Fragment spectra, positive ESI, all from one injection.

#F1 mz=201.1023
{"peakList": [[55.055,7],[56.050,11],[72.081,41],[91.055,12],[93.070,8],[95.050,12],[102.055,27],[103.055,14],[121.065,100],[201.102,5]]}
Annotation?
Tentative composition C12H13N2O+. (p = 0.66) The spectrum may be mixed. Eluted at 1.4 min. Energy setting: 57.
Assigned peaks: 55.055 C4H7+ | 56.050 C3H6N+ | 91.055 C7H7+ | 93.070 C7H9+ | 95.050 C6H7O+ | 103.055 C8H7+ | 121.065 C8H9O+ | 201.102 C12H13N2O+ precursor

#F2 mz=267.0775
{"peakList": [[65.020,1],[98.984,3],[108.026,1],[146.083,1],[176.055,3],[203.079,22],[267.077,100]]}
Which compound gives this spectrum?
Tentative composition C10H16N2NaO3S+. (p = 0.62). Eluted at 1.2 min. Energy setting: 57.
Structure candidates for C10H16N2O3S [M+Na]+, most likely first: Cyclo(L-Pro-OMet), C[S+]([O-])CCC1NC(=O)C2CCCN2C1=O, p=0.37 | something else, p=0.63
Assigned peaks: 176.055 C7H9N2NaO2+• | 203.079 C9H12N2NaO2+ | 267.077 C10H16N2NaO3S+ precursor

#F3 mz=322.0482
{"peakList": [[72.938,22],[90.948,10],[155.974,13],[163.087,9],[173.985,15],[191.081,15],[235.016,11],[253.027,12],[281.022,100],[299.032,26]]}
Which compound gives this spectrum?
Likely iron adduct ion: FeC12H16N3O4+. (p = 0.83). Eluted at 1.1 min. Energy setting: 57.

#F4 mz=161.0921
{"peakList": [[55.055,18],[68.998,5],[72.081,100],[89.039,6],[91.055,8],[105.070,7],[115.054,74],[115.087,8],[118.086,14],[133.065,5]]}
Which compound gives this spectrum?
[M+H]+ of C6H12N2O3; best candidate, uncertain: N-carbamoyl-valine, CC(C)C(NC(N)=O)C(=O)O. Likely class: Carboxylic acids and derivatives. (p = 0.58). Eluted at 1.4 min. Energy setting: 57.
Structure candidates for C6H12N2O3 [M+H]+, most likely first: N-carbamoyl-valine, CC(C)C(NC(N)=O)C(=O)O, p=0.58 | something else, p=0.42
Assigned peaks: 55.055 C4H7+ | 68.998 C3HO2+ | 72.081 C4H10N+ | 115.087 C5H11N2O+ | 118.086 C5H12NO2+

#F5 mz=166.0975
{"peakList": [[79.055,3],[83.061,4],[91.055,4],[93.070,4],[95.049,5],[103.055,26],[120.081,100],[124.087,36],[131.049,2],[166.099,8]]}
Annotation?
C8H12N3O+; most likely C8H11N3O as [M+H]+. No structure assigned. The spectrum may be mixed. Eluted at 1.3 min. Energy setting: 57.

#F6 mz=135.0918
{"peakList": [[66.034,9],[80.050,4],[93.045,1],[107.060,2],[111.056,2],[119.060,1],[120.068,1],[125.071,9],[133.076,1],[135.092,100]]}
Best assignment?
C8H11N2+; most likely C8H10N2 as [M+H]+. No structure assigned. (p = 0.83). Eluted at 1.4 min. Energy setting: 57.
Structure candidates for C8H10N2 [M+H]+, most likely first: 5,6,7,8-tetrahydroquinoxaline, c1cnc2c(n1)CCCC2, p=0.13 | 2-Allyl-6-methylpyrazine, C=CCc1cncc(C)n1, p=0.06 | something else, p=0.81
Assigned peaks: 66.034 C4H4N+ | 80.050 C5H6N+ | 93.045 C5H5N2+ | 107.060 C6H7N2+ | 119.060 C7H7N2+ | 120.068 C7H8N2+• | 135.092 C8H11N2+ precursor

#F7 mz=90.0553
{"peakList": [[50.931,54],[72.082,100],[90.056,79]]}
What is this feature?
Tentative composition C3H8NO2+. This scan alone may not settle the call. Some main peaks are unassigned, so the spectrum may be mixed. Eluted at 1.3 min. Energy setting: 57.

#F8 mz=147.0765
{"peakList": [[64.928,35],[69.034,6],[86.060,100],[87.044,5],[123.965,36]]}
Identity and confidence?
[M+H]+ of C5H10N2O3; best candidate, uncertain: 4-Ureido-butyric acid, NC(=O)NCCCC(=O)O. (p = 0.50). Eluted at 1.3 min. Energy setting: 57.
Structure candidates for C5H10N2O3 [M+H]+, most likely first: 4-Ureido-butyric acid, NC(=O)NCCCC(=O)O, p=0.50 | something else, p=0.50
Assigned peaks: 69.034 C4H5O+ | 86.060 C4H8NO+ | 87.044 C4H7O2+

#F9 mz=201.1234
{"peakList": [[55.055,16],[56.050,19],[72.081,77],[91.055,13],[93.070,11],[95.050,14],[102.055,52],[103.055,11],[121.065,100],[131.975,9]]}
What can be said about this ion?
Tentatively 1-(2-amino-3-methylbutanoyl)azetidine-2-carboxylic acid, CC(C)C(N)C(=O)N1CCC1C(=O)O or a related isomer (C9H16N2O3, [M+H]+). (p = 0.54) The spectrum may be mixed. Eluted at 1.4 min. Energy setting: 57.
Structure candidates for C9H16N2O3 [M+H]+, most likely first: 1-(2-amino-3-methylbutanoyl)azetidine-2-carboxylic acid, CC(C)C(N)C(=O)N1CCC1C(=O)O, p=0.54 | something else, p=0.46
Assigned peaks: 55.055 C4H7+ | 56.050 C3H6N+ | 72.081 C4H10N+ | 91.055 C7H7+ | 93.070 C7H9+ | 95.050 C6H7O+ | 102.055 C4H8NO2+ | 103.055 C8H7+ | 121.065 C8H9O+

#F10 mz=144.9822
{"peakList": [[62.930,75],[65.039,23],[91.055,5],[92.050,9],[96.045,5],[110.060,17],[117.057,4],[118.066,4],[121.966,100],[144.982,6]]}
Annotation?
Likely inorganic or metal-containing ion. This scan alone may not settle the call. (p = 0.78). Eluted at 1.6 min. Energy setting: 57.

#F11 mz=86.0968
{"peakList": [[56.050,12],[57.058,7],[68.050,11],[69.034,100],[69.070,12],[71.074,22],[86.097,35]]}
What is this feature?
Low-mass fragments fit 69.070 C5H9+, 56.050 C3H6N+. The spectrum may be mixed. Eluted at 1.3 min. Energy setting: 57.

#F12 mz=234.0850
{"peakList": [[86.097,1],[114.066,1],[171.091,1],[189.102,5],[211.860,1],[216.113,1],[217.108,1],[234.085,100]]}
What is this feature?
The ion is C9H13N3NaO3+. This ion alone may not settle the call. Eluted at 1.5 min. Energy setting: 57.

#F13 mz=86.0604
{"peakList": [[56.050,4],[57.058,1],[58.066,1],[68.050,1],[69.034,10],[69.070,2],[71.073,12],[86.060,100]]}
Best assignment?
Tentative composition C4H8NO+. Eluted at 1.3 min. Energy setting: 57.

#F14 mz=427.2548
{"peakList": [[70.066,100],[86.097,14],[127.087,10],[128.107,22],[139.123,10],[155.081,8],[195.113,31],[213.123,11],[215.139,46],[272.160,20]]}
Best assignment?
C20H35N4O6+; most likely C20H34N4O6 as [M+H]+. No structure assigned. Likely class: Polypeptides. (p = 0.89). Eluted at 1.1 min. Energy setting: 57.
Structure candidates for C20H34N4O6 [M+H]+, most likely first: CC(=O)NC(CC(C)C)C(=O)NCC(=O)N1CCCC1C(=O)NC(C(=O)O)C(C)C (in silico), p=0.12 | something else, p=0.88
Assigned peaks: 70.066 C4H8N+ | 86.097 C5H12N+ | 127.087 C6H11N2O+ | 128.107 C7H14NO+ | 139.123 C8H15N2+ | 155.081 C7H11N2O2+ | 195.113 C10H15N2O2+ | 213.123 C10H17N2O3+ | 215.139 C10H19N2O3+ | 272.160 C12H22N3O4+

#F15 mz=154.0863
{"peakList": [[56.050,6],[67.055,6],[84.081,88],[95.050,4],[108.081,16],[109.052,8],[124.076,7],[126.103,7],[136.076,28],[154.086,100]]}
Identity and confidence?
C8H12NO2+; most likely C8H11NO2 as [M+H]+. No structure assigned. (p = 0.70) The spectrum may be mixed. Eluted at 1.6 min. Energy setting: 57.
Assigned peaks: 56.050 C3H6N+ | 67.055 C5H7+ | 84.081 C5H10N+ | 95.050 C6H7O+ | 108.081 C7H10N+ | 124.076 C7H10NO+ | 136.076 C8H10NO+ | 154.086 C8H12NO2+ precursor

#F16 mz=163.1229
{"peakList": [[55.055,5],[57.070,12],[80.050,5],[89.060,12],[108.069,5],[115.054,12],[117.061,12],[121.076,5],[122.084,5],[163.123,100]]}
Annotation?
The ion is C10H15N2+. The spectrum may be mixed. Eluted at 1.1 min. Energy setting: 57.

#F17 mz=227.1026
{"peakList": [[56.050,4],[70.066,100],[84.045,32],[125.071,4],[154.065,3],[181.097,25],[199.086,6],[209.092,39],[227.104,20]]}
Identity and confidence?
Tentatively Cyclo(Pro-Glu), O=C(O)CCC1NC(=O)C2CCCN2C1=O or a related isomer (C10H14N2O4, [M+H]+). Likely class: Carboxylic acids and derivatives. (p = 0.59). Eluted at 1.4 min. Energy setting: 57.
Structure candidates for C10H14N2O4 [M+H]+, most likely first: Cyclo(Pro-Glu), O=C(O)CCC1NC(=O)C2CCCN2C1=O, p=0.59 | CC(C(=O)O)N1CC(=O)N2CCCC2C1=O, p=0.03 | something else, p=0.38
Assigned peaks: 56.050 C3H6N+ | 70.066 C4H8N+ | 84.045 C4H6NO+ | 125.071 C6H9N2O+ | 181.097 C9H13N2O2+ | 209.092 C10H13N2O3+ | 227.104 C10H15N2O4+ precursor

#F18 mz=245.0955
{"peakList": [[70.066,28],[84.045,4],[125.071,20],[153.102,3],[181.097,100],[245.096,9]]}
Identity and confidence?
Tentatively Cyclo(L-Pro-OMet), C[S+]([O-])CCC1NC(=O)C2CCCN2C1=O or a related isomer (C10H16N2O3S, [M+H]+). Likely class: Carboxylic acids and derivatives. (p = 0.66). Eluted at 1.2 min. Energy setting: 57.
Structure candidates for C10H16N2O3S [M+H]+, most likely first: Cyclo(L-Pro-OMet), C[S+]([O-])CCC1NC(=O)C2CCCN2C1=O, p=0.66 | something else, p=0.34
Assigned peaks: 70.066 C4H8N+ | 125.071 C6H9N2O+ | 181.097 C9H13N2O2+ | 245.096 C10H17N2O3S+ precursor

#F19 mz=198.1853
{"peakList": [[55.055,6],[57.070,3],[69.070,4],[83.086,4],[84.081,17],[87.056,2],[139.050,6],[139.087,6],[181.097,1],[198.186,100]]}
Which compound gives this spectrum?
[M+H]+ of C12H23NO; best candidate, uncertain: Azacyclotridecan-2-one, O=C1CCCCCCCCCCCN1. (p = 0.63). Eluted at 1.2 min. Energy setting: 57.
Structure candidates, most likely first: Azacyclotridecan-2-one, O=C1CCCCCCCCCCCN1 as [M+H]+, p=0.63 | 5-aminododecanoic acid, CCCCCCCC(N)CCCC(=O)O as [M+H-H2O]+, p=0.03 | something else, p=0.34
Assigned peaks: 55.055 C4H7+ | 57.070 C4H9+ | 69.070 C5H9+ | 83.086 C6H11+ | 84.081 C5H10N+ | 198.186 C12H24NO+ precursor

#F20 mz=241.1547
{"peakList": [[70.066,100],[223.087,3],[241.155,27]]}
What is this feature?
C12H21N2O3+; most likely C12H20N2O3 as [M+H]+. No structure assigned. Likely class: Carboxylic acids and derivatives. (p = 0.73). Eluted at 1.3 min. Energy setting: 57.
Structure candidates for C12H20N2O3 [M+H]+, most likely first: O=C(NC1(C(=O)O)CCCCC1)C1CCCN1, p=0.41 | something else, p=0.59
Assigned peaks: 70.066 C4H8N+ | 241.155 C12H21N2O3+ precursor

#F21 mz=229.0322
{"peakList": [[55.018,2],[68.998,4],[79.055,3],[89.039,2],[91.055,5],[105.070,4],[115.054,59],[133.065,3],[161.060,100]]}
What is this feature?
Low-mass fragments fit 115.054 C9H7+, 91.055 C7H7+. Formula candidates: C13H9O2S+ (score 0.82, explains 100%). The spectrum may be mixed. Eluted at 1.1 min. Energy setting: 57.

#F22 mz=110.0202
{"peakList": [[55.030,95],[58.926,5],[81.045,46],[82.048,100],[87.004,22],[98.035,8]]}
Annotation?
Likely magnesium adduct ion: MgC2H4N3O+. This scan alone may not settle the call. (p = 0.90). Eluted at 1.4 min. Energy setting: 57.

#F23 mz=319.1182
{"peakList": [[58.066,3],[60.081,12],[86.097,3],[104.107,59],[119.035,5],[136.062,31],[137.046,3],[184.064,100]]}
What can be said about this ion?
Low-mass fragments fit 136.062 C5H6N5+, 119.035 C5H3N4+, 104.107 C5H14NO+, 60.081 C3H10N+. Commonly read as 136.062 (protonated adenine), 104.107 (choline), though other structures fit. Eluted at 1.6 min. Energy setting: 57.

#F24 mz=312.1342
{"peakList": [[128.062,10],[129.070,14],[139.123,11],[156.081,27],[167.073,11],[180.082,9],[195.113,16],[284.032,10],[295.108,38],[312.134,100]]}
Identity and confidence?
Tentative composition C17H18N3O3+. The call may need more than this one scan. (p = 0.82). Eluted at 1.5 min. Energy setting: 57.
Assigned peaks: 128.062 C10H8+• | 129.070 C10H9+ | 156.081 C11H10N+ | 167.073 C12H9N+• | 180.082 C13H10N+ | 295.108 C17H15N2O3+ | 312.134 C17H18N3O3+ precursor

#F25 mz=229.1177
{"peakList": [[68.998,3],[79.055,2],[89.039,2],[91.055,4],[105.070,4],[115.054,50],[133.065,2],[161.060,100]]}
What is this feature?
Tentative composition C10H17N2O4+. The spectrum may be mixed. Eluted at 1.2 min. Energy setting: 57.

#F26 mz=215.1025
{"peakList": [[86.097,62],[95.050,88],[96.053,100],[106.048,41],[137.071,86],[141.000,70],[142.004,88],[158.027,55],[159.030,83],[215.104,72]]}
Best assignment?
C9H15N2O4+; most likely C9H14N2O4 as [M+H]+. No structure assigned. Likely class: Diazines. (p = 0.96) The spectrum may be mixed. Eluted at 1.4 min. Energy setting: 57.
Structure candidates for C9H14N2O4 [M+H]+, most likely first: 1-(5-methylpyrazin-2-yl)butane-1,2,3,4-tetrol, Cc1cnc(C(O)C(O)C(O)CO)cn1, p=0.13 | 1-(6-methylpyrazin-2-yl)butane-1,2,3,4-tetrol, Cc1cncc(C(O)C(O)C(O)CO)n1, p=0.10 | something else, p=0.77
Assigned peaks: 86.097 C5H12N+ | 95.050 C6H7O+ | 137.071 C7H9N2O+ | 215.104 C9H15N2O4+ precursor

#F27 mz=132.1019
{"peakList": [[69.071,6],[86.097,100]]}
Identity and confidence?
The ion is C6H14NO2+. Likely class: Carboxylic acids and derivatives. Possibly formed in the source. (p = 1.00). Eluted at 1.1 min. Energy setting: 57.
Assigned peaks: 69.071 C5H9+ | 86.097 C5H12N+

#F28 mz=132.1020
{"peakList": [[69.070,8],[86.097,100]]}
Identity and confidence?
Tentatively Isoleucine, CCC(C)C(N)C(=O)O or a related isomer (C6H13NO2, [M+H]+). Likely class: Carboxylic acids and derivatives. (p = 0.53). Eluted at 1.5 min. Energy setting: 57.
Structure candidates for C6H13NO2 [M+H]+, most likely first: Isoleucine, CCC(C)C(N)C(=O)O, p=0.26 | Leucine, CC(C)CC(N)C(=O)O, p=0.09 | Norleucine, CCCCC(N)C(=O)O, p=0.03 | something else, p=0.62
Assigned peaks: 69.070 C5H9+ | 86.097 C5H12N+

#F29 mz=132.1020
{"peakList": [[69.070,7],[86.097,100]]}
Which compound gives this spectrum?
Tentatively Isoleucine, CCC(C)C(N)C(=O)O or a related isomer (C6H13NO2, [M+H]+). Likely class: Carboxylic acids and derivatives. (p = 0.53). Eluted at 1.4 min. Energy setting: 57.
Structure candidates for C6H13NO2 [M+H]+, most likely first: Isoleucine, CCC(C)C(N)C(=O)O, p=0.26 | Leucine, CC(C)CC(N)C(=O)O, p=0.09 | Norleucine, CCCCC(N)C(=O)O, p=0.03 | something else, p=0.62
Assigned peaks: 69.070 C5H9+ | 86.097 C5H12N+

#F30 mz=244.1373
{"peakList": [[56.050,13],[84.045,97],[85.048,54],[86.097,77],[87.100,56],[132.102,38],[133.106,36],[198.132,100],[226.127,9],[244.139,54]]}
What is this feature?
The ion is C11H19N2O4+. What was isolated is the M+1 isotope of that ion. Eluted at 1.6 min. Energy setting: 57.

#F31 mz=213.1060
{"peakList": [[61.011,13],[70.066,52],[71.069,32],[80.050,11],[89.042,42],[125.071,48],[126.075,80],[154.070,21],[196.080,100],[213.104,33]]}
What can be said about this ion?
The ion is C9H14N3O3+. What was isolated is the M+1 isotope of that ion. Eluted at 1.4 min. Energy setting: 57.

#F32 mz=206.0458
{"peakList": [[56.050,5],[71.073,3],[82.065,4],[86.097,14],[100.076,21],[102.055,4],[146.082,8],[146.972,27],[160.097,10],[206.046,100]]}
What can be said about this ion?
[M+Na]+ of C5H13NO4S, probably choline sulfate, C[N+](C)(C)CCOS(=O)(=O)[O-]. Likely class: Organic sulfuric acids and derivatives. (p = 0.72). Eluted at 1.5 min. Energy setting: 57.
Structure candidates for C5H13NO4S [M+Na]+, most likely first: choline sulfate, C[N+](C)(C)CCOS(=O)(=O)[O-], p=0.72 | something else, p=0.28
Assigned peaks: 56.050 C3H6N+ | 82.065 C5H8N+ | 86.097 C5H12N+ | 100.076 C5H10NO+ | 102.055 C4H8NO2+ | 146.972 C2H4NaO4S+ | 206.046 C5H13NNaO4S+ precursor

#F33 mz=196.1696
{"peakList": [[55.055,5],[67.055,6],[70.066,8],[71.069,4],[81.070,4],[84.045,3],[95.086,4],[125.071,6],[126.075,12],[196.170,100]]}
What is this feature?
The ion is C12H22NO+. (p = 1.00). Eluted at 1.2 min. Energy setting: 57.
Assigned peaks: 55.055 C4H7+ | 67.055 C5H7+ | 70.066 C4H8N+ | 81.070 C6H9+ | 84.045 C4H6NO+ | 95.086 C7H11+ | 196.170 C12H22NO+ precursor

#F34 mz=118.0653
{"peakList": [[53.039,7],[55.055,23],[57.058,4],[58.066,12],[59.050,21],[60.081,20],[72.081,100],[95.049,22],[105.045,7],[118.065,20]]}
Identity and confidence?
The ion is C8H8N+. This scan alone may not settle the call. Some main peaks are unassigned, so the spectrum may be mixed. The spectrum may be mixed. Eluted at 1.5 min. Energy setting: 57.

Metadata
Mass spectrometer: Thermo Q Exactive HF hybrid Orbitrap
Preparation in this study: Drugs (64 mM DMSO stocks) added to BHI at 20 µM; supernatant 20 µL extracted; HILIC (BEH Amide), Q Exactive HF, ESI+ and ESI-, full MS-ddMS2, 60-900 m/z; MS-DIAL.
This injection: run type: medium control; medium: Brain Heart Infusion; treatment: Ozagrelhydrochloride; material: bacterial growth medium; dose: 20 µM
Project: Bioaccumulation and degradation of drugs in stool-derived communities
